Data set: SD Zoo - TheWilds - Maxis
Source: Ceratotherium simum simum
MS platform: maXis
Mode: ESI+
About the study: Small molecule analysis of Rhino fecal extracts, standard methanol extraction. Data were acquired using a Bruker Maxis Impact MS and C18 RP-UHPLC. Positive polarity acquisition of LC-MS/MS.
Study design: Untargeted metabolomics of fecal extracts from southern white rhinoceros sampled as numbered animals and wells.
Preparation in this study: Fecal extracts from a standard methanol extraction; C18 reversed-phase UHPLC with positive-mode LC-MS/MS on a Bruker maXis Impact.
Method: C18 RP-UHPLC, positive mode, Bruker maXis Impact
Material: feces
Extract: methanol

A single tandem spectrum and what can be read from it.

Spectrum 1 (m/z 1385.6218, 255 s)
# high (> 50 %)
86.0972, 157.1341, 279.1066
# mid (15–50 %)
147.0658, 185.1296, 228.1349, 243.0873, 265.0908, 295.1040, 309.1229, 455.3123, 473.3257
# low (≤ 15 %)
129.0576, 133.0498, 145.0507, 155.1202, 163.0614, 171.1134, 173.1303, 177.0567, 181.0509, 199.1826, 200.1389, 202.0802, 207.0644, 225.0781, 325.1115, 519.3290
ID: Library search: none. Formula: undetermined. Low-mass fragments fit 86.0972 C5H12N+.
